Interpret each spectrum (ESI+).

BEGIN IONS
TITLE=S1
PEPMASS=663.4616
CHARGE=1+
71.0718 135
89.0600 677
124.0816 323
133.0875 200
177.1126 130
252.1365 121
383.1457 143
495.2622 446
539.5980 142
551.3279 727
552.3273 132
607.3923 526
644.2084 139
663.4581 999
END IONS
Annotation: Tentative composition C42H64O4P+. A better scan would help confirm this. RT 910 s.

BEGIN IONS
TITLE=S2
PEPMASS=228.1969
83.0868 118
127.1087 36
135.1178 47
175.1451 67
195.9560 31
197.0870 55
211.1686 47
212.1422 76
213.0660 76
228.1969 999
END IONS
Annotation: Ion formula C13H26NO2+; adduct and structure open. RT 890 s.

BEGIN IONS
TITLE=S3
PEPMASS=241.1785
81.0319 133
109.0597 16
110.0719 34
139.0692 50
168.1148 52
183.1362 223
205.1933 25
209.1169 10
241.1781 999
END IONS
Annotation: Unknown. RT 902 s.

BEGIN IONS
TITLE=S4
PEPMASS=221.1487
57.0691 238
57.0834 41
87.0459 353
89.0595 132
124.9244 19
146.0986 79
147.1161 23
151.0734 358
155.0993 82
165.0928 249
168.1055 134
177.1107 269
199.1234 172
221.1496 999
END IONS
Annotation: Unassigned. RT 889 s.

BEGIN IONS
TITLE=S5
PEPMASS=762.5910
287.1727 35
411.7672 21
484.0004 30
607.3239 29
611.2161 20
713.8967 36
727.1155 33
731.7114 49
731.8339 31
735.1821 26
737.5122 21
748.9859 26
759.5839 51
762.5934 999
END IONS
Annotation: Not annotated. RT 918 s.

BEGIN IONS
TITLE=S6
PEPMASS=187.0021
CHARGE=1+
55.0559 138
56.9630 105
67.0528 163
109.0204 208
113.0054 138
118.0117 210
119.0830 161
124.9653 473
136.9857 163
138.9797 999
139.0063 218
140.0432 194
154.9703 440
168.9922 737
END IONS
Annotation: Ranked ion formulas (unconfirmed): C5H4ClN4O2+ (36% of fragment height). Mass differences fit H2O to 168.9922. RT 816 s.

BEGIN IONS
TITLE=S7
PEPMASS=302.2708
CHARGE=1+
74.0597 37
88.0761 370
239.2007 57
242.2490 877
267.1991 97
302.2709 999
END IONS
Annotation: Tentatively 3-[dodecyl(2-hydroxyethyl)amino]propanoic acid, CCCCCCCCCCCCN(CCO)CCC(=O)O or a related isomer (C17H35NO3, [M+H]+). RT 843 s.
Candidates for C17H35NO3 [M+H]+, with the chance of each: 3-[dodecyl(2-hydroxyethyl)amino]propanoic acid, CCCCCCCCCCCCN(CCO)CCC(=O)O, p=66%; something else, p=34%
Peak formulas, by exact mass: 74.0597 = C3H8NO+; 88.0761 = C4H10NO+; 239.2007 = C15H27O2+ (C2H9NO lost); 242.2490 = C15H32NO+ (C2H4O2 lost); 302.2709 = precursor

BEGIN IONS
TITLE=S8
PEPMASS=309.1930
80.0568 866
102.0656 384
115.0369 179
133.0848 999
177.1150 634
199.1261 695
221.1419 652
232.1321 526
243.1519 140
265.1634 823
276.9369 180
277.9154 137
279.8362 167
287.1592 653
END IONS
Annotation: Tentative composition C14H29O7+. RT 887 s.

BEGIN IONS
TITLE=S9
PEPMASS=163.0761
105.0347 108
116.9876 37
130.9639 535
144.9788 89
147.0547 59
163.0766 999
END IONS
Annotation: Ion formula C10H11O2+; adduct and structure open. A better scan would help confirm this. RT 912 s.

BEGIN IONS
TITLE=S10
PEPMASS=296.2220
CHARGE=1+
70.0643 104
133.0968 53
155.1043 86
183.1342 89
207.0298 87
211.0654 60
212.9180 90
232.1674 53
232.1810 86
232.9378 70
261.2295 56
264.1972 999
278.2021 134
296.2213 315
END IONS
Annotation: Tentative composition C17H30NO3+. A better scan would help confirm this. RT 846 s.
Peak formulas, by exact mass: 70.0643 = C4H8N+; 264.1972 = C16H26NO2+ (CH4O lost); 296.2213 = precursor

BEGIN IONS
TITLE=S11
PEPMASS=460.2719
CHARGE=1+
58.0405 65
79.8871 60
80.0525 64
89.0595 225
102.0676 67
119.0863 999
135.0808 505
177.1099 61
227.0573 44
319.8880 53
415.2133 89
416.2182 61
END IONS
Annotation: Ranked ion formulas (unconfirmed): C26H38NO6+ (67% of fragment height). RT 863 s.

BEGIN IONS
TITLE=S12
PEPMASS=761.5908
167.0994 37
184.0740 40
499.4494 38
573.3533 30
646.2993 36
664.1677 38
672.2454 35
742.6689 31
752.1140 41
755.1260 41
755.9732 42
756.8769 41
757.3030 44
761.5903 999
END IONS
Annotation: Tentative composition C42H83NO8P+. What was isolated is the M+1 isotope of that ion. RT 900 s.

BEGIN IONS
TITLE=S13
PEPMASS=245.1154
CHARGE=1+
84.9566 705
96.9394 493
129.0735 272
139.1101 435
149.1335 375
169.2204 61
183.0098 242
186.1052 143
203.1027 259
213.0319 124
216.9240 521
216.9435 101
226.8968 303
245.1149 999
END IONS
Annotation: Mass differences fit C2H2O to 203.1027. RT 852 s.

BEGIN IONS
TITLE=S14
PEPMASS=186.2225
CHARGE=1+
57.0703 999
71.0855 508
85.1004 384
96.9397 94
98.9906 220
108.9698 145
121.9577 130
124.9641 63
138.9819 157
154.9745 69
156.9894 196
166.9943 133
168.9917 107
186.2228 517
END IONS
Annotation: Ion formula C12H28N+; adduct and structure open. A better scan would help confirm this. RT 845 s.
Peak formulas, by exact mass: 57.0703 = C4H9+; 71.0855 = C5H11+; 85.1004 = C6H13+; 186.2228 = precursor

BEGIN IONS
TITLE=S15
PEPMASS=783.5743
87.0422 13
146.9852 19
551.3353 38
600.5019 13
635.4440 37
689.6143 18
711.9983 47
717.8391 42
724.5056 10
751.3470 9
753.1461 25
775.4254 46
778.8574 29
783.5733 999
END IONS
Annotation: Tentative composition C44H81NO8P+. What was isolated is the M+1 isotope of that ion. RT 905 s.

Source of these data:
Organism: Mus musculus
Acquired on: 6545 Q-TOF LC/MS
Extract: chloroform-methanol-water (1:3:1)
Treatment: IL-10 engineered extracellular vesicles
Material: bronchoalveolar lavage fluid
Health: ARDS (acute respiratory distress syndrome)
Latitude and longitude as deposited: 40.00 N, 83.02 W
Study: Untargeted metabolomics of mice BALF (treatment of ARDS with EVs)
